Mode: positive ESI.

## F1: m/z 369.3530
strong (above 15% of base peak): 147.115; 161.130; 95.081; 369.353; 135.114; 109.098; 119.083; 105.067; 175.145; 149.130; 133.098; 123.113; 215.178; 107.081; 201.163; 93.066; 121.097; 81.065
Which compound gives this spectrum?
Composition C27H45+; not identified further. A better scan would help confirm this. Some main peaks are unassigned, so the spectrum may be mixed. Elutes at 12.5 min.

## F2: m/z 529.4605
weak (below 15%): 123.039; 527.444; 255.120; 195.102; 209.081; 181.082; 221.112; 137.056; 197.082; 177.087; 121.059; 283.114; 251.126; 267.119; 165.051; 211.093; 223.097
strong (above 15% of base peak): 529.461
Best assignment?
Composition C33H62NaO3+; not identified further. Another ion of the same compound would help confirm this. Elutes at 12.0 min.

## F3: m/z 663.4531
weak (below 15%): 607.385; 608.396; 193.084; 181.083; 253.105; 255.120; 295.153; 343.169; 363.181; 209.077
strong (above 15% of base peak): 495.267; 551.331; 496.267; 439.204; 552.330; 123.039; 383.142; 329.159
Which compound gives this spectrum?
[M+H]+ of C42H63O4P; a weak lead is Tris(2,4-di-tert-butylphenyl)phosphate, CC(C)(C)c1ccc(OP(=O)(Oc2ccc(C(C)(C)C)cc2C(C)(C)C)Oc2ccc(C(C)(C)C)cc2C(C)(C)C)c(C(C)(C)C)c1 or something close to it. Elutes at 13.8 min.

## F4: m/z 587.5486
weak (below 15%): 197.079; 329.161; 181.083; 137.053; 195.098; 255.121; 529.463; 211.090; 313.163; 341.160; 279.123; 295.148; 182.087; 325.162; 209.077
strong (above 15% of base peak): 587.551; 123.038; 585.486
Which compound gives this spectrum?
Ion formula probably C36H72N2NaO2+. Another ion of the same compound would help confirm this. Elutes at 12.0 min.

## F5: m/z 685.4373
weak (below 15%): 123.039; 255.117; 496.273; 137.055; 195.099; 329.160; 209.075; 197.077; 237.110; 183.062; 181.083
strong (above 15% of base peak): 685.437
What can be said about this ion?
Composition C42H63NaO4P+; not identified further. Another ion of the same compound would help confirm this. Elutes at 13.7 min.

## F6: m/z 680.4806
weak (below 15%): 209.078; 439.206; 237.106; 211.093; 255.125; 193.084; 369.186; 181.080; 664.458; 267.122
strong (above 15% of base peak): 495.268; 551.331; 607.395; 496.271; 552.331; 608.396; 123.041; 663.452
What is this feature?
Ion formula probably C42H67NO4P+. A better scan would help confirm this. Elutes at 13.7 min.

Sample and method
Organism or sample type: Homo sapiens
Acquired on: maXis
Sample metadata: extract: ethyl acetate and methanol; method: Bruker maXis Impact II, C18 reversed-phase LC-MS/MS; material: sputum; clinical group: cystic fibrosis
Title: Longitudinal CF Sputum Samples
MassIVE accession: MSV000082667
